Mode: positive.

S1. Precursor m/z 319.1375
115.038 8 C5H7O3+
152.018 5
169.058 7
188.150 5
191.041 5
240.904 5
240.924 6
250.905 11
251.872 4
254.860 4
257.903 5
258.913 5
268.876 6
268.913 9
287.111 100 C11H20NaO7+ (CH4O lost)
319.138 41 C12H24NaO8+ precursor
-> Ion formula probably C12H24NaO8+. A better scan would help confirm this. Observed at 6.9 min.

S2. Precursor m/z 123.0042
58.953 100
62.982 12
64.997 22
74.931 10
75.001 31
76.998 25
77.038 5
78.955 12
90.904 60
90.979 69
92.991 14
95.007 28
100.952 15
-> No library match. No confident formula. Neutral losses: CH2O2 to 76.998, CH4S to 75.001, C2H4O2 to 62.982. Observed at 7.0 min.

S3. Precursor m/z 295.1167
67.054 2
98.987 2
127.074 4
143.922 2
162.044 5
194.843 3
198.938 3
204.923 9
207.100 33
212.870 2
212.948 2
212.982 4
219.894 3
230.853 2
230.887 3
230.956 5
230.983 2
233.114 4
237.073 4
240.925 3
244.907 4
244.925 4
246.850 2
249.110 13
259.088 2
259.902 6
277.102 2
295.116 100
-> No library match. No confident formula. Neutral losses: CH2O2 to 249.110. Observed at 7.0 min.

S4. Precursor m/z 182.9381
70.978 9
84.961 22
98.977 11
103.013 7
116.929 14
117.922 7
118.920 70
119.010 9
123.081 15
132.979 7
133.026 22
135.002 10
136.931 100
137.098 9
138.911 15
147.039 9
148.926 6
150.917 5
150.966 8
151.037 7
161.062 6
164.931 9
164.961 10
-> Reads as inorganic or metal-containing ion. Observed at 7.2 min.

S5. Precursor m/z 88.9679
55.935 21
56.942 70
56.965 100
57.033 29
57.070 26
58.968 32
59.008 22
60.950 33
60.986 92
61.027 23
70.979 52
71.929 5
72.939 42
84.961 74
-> Reads as inorganic or metal-containing ion. Observed at 7.2 min.

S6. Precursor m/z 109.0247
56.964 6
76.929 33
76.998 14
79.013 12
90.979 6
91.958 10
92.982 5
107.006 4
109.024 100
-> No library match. No confident formula. Neutral losses: CH2O to 79.013, CH4O to 76.998. Observed at 7.2 min.

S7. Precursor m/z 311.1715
73.028 67 C3H5O2+
87.045 11 C4H7O2+
89.060 100 C4H9O2+
133.087 31 C6H13O3+ (C7H14O5 lost)
151.074 4
151.096 4 C6H15O4+ (C7H12O4 lost)
179.043 8
183.061 5
204.903 8
232.979 9
242.930 4
251.020 8
260.950 7
293.001 5
-> Ion formula probably C13H27O8+. Another ion of the same compound would help confirm this. Observed at 7.3 min.

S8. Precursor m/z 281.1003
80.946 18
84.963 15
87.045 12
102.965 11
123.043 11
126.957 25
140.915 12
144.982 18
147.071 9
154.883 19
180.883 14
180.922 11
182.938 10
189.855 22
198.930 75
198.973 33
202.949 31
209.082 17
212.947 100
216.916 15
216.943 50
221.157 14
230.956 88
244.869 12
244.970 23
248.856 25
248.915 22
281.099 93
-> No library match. No confident formula. Observed at 7.5 min.

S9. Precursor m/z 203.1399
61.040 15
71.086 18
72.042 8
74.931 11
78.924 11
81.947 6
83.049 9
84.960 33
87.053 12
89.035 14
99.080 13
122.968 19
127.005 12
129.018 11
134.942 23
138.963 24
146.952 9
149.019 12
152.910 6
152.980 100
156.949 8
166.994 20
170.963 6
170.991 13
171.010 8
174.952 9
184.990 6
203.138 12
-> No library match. No confident formula. Observed at 7.6 min.

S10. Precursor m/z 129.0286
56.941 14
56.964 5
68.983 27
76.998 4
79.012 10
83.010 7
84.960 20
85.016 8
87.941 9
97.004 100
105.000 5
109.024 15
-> Reads as inorganic or metal-containing ion. A better scan would help confirm this. Observed at 7.6 min.

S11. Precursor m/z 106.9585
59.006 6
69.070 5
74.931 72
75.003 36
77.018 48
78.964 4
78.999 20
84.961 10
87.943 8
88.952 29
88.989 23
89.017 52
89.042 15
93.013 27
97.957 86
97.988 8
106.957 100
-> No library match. No confident formula. Neutral losses: CH4O to 74.931. Observed at 7.7 min.

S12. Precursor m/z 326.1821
83.086 7 C6H11+
87.046 5
89.024 100 C3H5O3+
89.060 66 C4H9O2+
133.048 14
133.087 45 C6H13O3+ (C7H15NO5 lost)
188.918 6
221.100 6
243.182 8
251.840 6
257.836 4
-> Likely 1,3,6,9,12,15,18-heptaoxacycloicosan-2-one, O=C1OCCOCCOCCOCCOCCOCCO1 (C13H24O8, [M+NH4]+). Observed at 7.8 min.
Candidates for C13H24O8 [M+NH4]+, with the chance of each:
- 1,3,6,9,12,15,18-heptaoxacycloicosan-2-one, O=C1OCCOCCOCCOCCOCCOCCO1: 0.71
- none of these: 0.29

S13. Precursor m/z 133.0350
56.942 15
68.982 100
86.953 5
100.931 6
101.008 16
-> Probably not a sample metabolite as such: magnesium adduct ion, MgC3H9O4+. Observed at 7.9 min.

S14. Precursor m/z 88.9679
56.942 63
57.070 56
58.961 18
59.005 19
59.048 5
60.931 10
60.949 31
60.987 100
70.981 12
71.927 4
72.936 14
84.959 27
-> Reads as inorganic or metal-containing ion. Observed at 7.9 min.

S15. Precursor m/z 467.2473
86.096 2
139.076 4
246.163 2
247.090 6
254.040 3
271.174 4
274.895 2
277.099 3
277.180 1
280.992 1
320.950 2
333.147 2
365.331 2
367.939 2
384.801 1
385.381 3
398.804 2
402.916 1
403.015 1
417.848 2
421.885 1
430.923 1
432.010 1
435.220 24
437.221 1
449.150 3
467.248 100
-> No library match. No confident formula. Neutral losses: CH4O to 435.220. Observed at 8.0 min.

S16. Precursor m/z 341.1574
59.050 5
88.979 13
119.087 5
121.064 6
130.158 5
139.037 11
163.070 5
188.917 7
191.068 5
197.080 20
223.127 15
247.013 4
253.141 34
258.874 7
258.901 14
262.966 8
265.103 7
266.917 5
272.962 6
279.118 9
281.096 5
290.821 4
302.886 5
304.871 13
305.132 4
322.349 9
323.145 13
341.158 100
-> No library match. No confident formula. Neutral losses: H2O to 323.145. Observed at 8.2 min.

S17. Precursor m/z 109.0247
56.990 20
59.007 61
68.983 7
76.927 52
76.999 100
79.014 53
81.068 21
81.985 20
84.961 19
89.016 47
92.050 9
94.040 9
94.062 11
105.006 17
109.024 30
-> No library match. No confident formula. Neutral losses: CH2O to 79.014, CH4O to 76.999. Observed at 8.5 min.

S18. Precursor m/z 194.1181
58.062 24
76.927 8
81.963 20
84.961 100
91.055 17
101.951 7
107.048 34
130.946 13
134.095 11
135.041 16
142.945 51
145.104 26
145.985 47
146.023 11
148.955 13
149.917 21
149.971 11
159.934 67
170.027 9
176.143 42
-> Ion formula probably C11H16NO2+. Some main peaks are unassigned, so the spectrum may be mixed. Observed at 8.5 min.

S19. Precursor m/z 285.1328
69.034 96 C4H5O+
84.956 13
85.028 26 C4H5O2+
87.044 25 C4H7O2+ (C10H14O4 lost)
93.073 11
99.044 49 C5H7O2+ (C9H14O4 lost)
103.040 16 C4H7O3+ (C10H14O3 lost)
107.006 20
111.045 42 C6H7O2+ (C8H14O4 lost)
119.086 7 C9H11+ (C5H10O6 lost)
121.065 100 C8H9O+ (C6H12O5 lost)
129.057 40
147.067 6
209.070 8
213.078 10
213.104 12
216.938 14
220.885 5
222.925 7
223.867 13
233.087 12
234.906 11
234.945 11
235.081 13
235.934 10
240.879 11
244.933 17
252.900 9
-> Ion C14H21O6+, likely [M+H]+ of C14H20O6; structure open. A better scan would help confirm this. Observed at 8.5 min.

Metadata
Species: Mus musculus
Acquired on: 6545 Q-TOF LC/MS
Preparation in this study: BALF extracted with chloroform-methanol-water (1:3:1); LC-MS/MS on Agilent 6545 Q-TOF, Poroshell 120 SB-C18 column (2.1 x 100 mm, 2.7 um), positive electrospray.
Sample metadata: treatment: LPS, no vesicle treatment; extract: chloroform-methanol-water (1:3:1); material: bronchoalveolar lavage fluid; health: ARDS (acute respiratory distress syndrome); latitude and longitude as deposited: 40.00 N, 83.02 W
Title: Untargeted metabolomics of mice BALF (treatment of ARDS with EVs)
